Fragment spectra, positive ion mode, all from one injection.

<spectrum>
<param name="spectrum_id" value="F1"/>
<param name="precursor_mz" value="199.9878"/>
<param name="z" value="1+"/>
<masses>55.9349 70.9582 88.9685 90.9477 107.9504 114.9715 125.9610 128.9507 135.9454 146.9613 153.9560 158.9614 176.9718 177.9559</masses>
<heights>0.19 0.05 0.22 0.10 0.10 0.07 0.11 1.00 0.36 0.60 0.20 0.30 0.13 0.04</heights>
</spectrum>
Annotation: Likely inorganic or metal-containing ion. (p = 0.80). Retention time: 12.1 min.

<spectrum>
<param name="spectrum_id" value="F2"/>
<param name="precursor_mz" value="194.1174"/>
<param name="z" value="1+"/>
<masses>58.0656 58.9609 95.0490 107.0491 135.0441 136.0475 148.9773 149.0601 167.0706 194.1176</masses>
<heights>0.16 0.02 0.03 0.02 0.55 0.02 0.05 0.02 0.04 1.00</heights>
<label>"C3H8N+" "" "C6H7O+" "C7H7O+" "C8H7O2+" "" "" "C9H9O2+" "" "C11H16NO2+ (precursor)"</label>
</spectrum>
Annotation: Tentatively (4-carboxyphenyl)methyl-trimethylazanium, C[N+](C)(C)Cc1ccc(C(=O)O)cc1 (C11H16NO2, [M]+). (p = 0.56). Retention time: 12.1 min.
Possible structures for C11H16NO2 [M]+ (probability): (4-carboxyphenyl)methyl-trimethylazanium, C[N+](C)(C)Cc1ccc(C(=O)O)cc1 0.56; (3-carboxyphenyl)methyl-trimethylazanium, C[N+](C)(C)Cc1cccc(C(=O)O)c1 0.06; not listed 0.38

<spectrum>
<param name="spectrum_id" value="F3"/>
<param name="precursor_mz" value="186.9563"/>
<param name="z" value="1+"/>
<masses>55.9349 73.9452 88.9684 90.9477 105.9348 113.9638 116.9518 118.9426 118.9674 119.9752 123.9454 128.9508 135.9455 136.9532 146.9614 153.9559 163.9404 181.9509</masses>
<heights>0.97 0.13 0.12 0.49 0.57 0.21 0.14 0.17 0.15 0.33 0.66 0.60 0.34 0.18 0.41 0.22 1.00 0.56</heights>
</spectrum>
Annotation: Likely inorganic or metal-containing ion. (p = 0.80). Retention time: 12.1 min.

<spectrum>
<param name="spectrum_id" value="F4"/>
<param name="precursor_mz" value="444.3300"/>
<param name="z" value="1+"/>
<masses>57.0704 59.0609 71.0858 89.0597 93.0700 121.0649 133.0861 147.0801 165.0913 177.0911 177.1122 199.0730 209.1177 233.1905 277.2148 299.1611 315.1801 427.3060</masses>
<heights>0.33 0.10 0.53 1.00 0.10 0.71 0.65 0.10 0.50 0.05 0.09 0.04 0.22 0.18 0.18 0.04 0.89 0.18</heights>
<label>"C4H9+" "" "C5H11+" "" "C7H9+" "C8H9O+" "" "C10H11O+" "C10H13O2+" "C11H13O2+" "" "" "C12H17O3+" "C16H25O+" "" "" "C16H27O6+" "C24H43O6+"</label>
</spectrum>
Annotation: Likely CC(C)(C)CC(C)(C)c1ccc(OCCOCCOCCOCCOCCO)cc1 (C24H42O6, [M+NH4]+). (p = 0.76). Retention time: 12.2 min.
Possible structures for C24H42O6 [M+NH4]+ (probability): CC(C)(C)CC(C)(C)c1ccc(OCCOCCOCCOCCOCCO)cc1 0.76; not listed 0.24

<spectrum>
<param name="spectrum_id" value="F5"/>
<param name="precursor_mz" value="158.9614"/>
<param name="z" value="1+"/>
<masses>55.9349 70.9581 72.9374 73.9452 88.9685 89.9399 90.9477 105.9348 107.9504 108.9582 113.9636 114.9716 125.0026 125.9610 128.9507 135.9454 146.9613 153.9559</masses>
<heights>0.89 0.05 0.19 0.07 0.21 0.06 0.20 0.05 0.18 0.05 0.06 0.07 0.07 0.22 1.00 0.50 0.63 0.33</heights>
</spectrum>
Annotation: Likely inorganic or metal-containing ion. (p = 0.80). Retention time: 12.2 min.

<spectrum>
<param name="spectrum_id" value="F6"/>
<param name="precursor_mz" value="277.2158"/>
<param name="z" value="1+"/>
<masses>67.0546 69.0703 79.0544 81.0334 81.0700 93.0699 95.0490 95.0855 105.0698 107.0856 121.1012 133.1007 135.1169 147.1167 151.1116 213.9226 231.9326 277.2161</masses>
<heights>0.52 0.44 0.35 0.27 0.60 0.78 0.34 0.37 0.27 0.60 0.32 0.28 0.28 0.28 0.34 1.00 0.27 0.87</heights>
<label>"C5H7+" "C5H9+" "C6H7+" "C5H5O+" "C6H9+" "C7H9+" "C6H7O+" "C7H11+" "C8H9+" "C8H11+" "C9H13+" "C10H13+" "C10H15+" "C11H15+" "C10H15O+" "" "" "C18H29O2+ (precursor)"</label>
</spectrum>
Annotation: Composition C18H29O2+; not identified further. (p = 1.00). Retention time: 12.4 min.

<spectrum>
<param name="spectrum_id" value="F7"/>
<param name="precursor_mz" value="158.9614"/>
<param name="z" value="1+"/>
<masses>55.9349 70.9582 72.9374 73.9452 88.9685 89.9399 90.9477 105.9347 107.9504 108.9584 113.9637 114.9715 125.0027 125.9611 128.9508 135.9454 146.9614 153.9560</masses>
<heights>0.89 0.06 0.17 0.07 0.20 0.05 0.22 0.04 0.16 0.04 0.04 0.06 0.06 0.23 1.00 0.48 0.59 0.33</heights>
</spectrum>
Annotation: Likely inorganic or metal-containing ion. (p = 0.80). Retention time: 12.4 min.

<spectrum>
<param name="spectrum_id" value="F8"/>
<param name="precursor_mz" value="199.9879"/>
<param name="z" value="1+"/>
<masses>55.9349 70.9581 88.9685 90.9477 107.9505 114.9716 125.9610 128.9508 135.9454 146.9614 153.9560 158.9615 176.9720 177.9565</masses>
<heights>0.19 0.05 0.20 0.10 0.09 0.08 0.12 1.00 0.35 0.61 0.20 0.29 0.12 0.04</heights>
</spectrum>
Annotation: Likely inorganic or metal-containing ion. (p = 0.80). Retention time: 12.5 min.

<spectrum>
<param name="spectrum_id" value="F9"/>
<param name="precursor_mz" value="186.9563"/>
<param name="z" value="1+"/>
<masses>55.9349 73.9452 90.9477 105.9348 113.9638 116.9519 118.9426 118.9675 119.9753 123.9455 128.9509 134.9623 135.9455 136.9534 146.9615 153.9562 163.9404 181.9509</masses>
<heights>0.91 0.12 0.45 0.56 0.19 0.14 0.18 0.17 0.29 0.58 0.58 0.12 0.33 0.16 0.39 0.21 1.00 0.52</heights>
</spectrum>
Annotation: Likely inorganic or metal-containing ion. (p = 0.80). Retention time: 12.5 min.

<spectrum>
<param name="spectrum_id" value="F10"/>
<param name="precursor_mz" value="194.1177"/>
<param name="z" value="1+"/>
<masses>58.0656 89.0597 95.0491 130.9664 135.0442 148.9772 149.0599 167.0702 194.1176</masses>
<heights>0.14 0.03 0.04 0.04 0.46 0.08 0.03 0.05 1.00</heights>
<label>"C3H8N+" "" "C6H7O+" "" "C8H7O2+" "" "C9H9O2+" "" "C11H16NO2+ (precursor)"</label>
</spectrum>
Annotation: Tentatively (4-carboxyphenyl)methyl-trimethylazanium, C[N+](C)(C)Cc1ccc(C(=O)O)cc1 (C11H16NO2, [M]+). (p = 0.54). Retention time: 12.5 min.
Possible structures for C11H16NO2 [M]+ (probability): (4-carboxyphenyl)methyl-trimethylazanium, C[N+](C)(C)Cc1ccc(C(=O)O)cc1 0.54; (3-carboxyphenyl)methyl-trimethylazanium, C[N+](C)(C)Cc1cccc(C(=O)O)c1 0.06; not listed 0.40

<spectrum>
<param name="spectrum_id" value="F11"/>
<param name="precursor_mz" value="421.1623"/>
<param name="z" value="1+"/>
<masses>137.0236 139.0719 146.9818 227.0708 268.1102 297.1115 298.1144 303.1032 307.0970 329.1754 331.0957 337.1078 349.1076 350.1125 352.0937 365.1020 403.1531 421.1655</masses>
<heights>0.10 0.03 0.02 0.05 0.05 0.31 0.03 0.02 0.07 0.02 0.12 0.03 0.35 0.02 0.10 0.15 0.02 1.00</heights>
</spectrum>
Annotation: Ranked ion formulas (unconfirmed): C17H29N2O8S+, score 0.22. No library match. Retention time: 12.6 min.

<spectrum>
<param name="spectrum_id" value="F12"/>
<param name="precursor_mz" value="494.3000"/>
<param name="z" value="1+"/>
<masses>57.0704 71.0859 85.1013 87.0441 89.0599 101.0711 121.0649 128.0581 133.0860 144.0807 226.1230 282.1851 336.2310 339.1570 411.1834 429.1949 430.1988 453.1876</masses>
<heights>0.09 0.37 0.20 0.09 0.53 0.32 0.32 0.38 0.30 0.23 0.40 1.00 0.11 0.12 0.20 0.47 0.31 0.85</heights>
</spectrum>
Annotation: Fragments with one fitting formula: 144.0807 C10H10N+, 133.0860 C6H13O3+, 121.0649 C8H9O+, 101.0711 C4H9N2O+, 89.0599 C4H9O2+, 87.0441 C4H7O2+, 85.1013 C6H13+, 71.0859 C5H11+, 57.0704 C4H9+. Possible markers: 133.0860 (polyethylene glycol unit), 89.0599 (polyethylene glycol unit). Formula: undetermined. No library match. Retention time: 12.6 min.

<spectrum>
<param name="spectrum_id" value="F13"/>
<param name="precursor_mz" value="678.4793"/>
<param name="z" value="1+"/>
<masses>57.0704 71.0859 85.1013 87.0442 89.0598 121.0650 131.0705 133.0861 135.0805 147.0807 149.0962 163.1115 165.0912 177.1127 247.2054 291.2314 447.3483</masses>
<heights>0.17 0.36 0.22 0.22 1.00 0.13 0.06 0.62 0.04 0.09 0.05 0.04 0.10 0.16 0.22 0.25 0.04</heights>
<label>"C4H9+" "C5H11+" "C6H13+" "C4H7O2+" "C4H9O2+" "C8H9O+" "C6H11O3+" "C6H13O3+" "C9H11O+" "C10H11O+" "C10H13O+" "C11H15O+" "C10H13O2+" "C8H17O4+" "C17H27O+" "C19H31O2+" ""</label>
</spectrum>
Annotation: Tentatively CCCCCCCCCc1ccc(OCCOCCOCCOCCOCCOCCOCCOCCOCCOCCO)cc1 or a related isomer (C35H64O11, [M+NH4]+). (p = 0.52). Retention time: 12.7 min.
Possible structures for C35H64O11 [M+NH4]+ (probability): CCCCCCCCCc1ccc(OCCOCCOCCOCCOCCOCCOCCOCCOCCOCCO)cc1 0.18; CCCCCCC(C)(C)c1ccc(OCCOCCOCCOCCOCCOCCOCCOCCOCCOCCO)cc1 0.14; CC(C)CC(C)CC(C)c1ccc(OCCOCCOCCOCCOCCOCCOCCOCCOCCOCCO)cc1 0.06; not listed 0.62

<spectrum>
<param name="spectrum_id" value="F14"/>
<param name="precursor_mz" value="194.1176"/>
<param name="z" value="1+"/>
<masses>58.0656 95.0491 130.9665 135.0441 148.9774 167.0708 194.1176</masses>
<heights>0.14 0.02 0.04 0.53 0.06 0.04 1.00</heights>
<label>"C3H8N+" "C6H7O+" "" "C8H7O2+" "" "" "C11H16NO2+ (precursor)"</label>
</spectrum>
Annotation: Tentatively (4-carboxyphenyl)methyl-trimethylazanium, C[N+](C)(C)Cc1ccc(C(=O)O)cc1 (C11H16NO2, [M]+). (p = 0.56). Retention time: 12.8 min.
Possible structures for C11H16NO2 [M]+ (probability): (4-carboxyphenyl)methyl-trimethylazanium, C[N+](C)(C)Cc1ccc(C(=O)O)cc1 0.56; (3-carboxyphenyl)methyl-trimethylazanium, C[N+](C)(C)Cc1cccc(C(=O)O)c1 0.06; not listed 0.38

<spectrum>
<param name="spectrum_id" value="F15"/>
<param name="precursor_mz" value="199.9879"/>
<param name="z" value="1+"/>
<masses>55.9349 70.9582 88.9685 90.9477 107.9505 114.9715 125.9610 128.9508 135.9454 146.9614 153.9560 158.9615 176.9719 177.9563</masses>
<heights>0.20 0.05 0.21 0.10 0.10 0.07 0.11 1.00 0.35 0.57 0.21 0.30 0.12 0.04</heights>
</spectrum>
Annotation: Likely inorganic or metal-containing ion. (p = 0.80). Retention time: 12.8 min.

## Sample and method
Mass spectrometer: Q-Exactive plus
Dose: concentration level 1
Material: NIH standard mixture
Run type: standard
Method: MS1 resolution 17K, TOP8
Data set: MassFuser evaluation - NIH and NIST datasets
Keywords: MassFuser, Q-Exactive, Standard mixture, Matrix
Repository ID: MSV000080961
